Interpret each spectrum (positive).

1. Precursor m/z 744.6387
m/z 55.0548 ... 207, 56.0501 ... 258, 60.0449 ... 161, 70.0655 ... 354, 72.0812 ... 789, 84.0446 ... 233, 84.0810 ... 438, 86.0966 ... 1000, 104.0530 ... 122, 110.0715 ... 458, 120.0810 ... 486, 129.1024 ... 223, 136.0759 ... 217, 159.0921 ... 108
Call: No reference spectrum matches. No formula scored well. By mass alone: 159.0921 C10H11N2+, 136.0759 C8H10NO+, 129.1024 C6H13N2O+, 120.0810 C8H10N+, 110.0715 C5H8N3+, 86.0966 C5H12N+, 84.0810 C5H10N+, 84.0446 C4H6NO+, 72.0812 C4H10N+, 70.0655 C4H8N+, 60.0449 C2H6NO+. Commonly read as 136.0759 (tyrosine immonium), 120.0810 (phenylalanine immonium), 110.0715 (histidine immonium), though other structures fit. Retention 227 s.

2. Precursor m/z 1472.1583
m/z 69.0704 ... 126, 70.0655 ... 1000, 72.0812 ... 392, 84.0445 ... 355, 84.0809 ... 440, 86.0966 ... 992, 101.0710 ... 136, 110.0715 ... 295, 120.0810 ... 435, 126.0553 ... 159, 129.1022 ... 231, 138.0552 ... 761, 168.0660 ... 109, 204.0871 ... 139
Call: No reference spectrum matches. No formula scored well. By mass alone: 168.0660 C8H10NO3+, 138.0552 C7H8NO2+, 129.1022 C6H13N2O+, 126.0553 C6H8NO2+, 120.0810 C8H10N+, 110.0715 C5H8N3+, 101.0710 C4H9N2O+, 86.0966 C5H12N+, 84.0809 C5H10N+, 84.0445 C4H6NO+, 72.0812 C4H10N+, 70.0655 C4H8N+, 69.0704 C5H9+. Commonly read as 120.0810 (phenylalanine immonium), 110.0715 (histidine immonium), 86.0966 (leucine or isoleucine immonium), though other structures fit. Retention 234 s.

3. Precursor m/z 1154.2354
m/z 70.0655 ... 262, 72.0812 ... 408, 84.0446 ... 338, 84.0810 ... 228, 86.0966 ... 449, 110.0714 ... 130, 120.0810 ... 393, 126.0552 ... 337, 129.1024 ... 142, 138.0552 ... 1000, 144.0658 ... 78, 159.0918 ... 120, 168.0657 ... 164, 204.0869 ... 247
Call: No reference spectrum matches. No formula scored well. By mass alone: 168.0657 C8H10NO3+, 159.0918 C10H11N2+, 144.0658 C6H10NO3+, 138.0552 C7H8NO2+, 129.1024 C6H13N2O+, 126.0552 C6H8NO2+, 120.0810 C8H10N+, 110.0714 C5H8N3+, 86.0966 C5H12N+, 84.0810 C5H10N+, 84.0446 C4H6NO+, 72.0812 C4H10N+, 70.0655 C4H8N+. Commonly read as 120.0810 (phenylalanine immonium), 86.0966 (leucine or isoleucine immonium), 84.0810 (lysine or pipecolate immonium), though other structures fit. Retention 239 s.

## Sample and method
Source: Mus musculus
MS platform: Q Exactive
Study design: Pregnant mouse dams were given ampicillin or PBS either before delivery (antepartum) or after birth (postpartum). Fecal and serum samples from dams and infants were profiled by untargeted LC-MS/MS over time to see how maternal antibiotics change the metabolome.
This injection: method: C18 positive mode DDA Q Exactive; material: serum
Data set: Maternal Infant Mouse Antibiotics
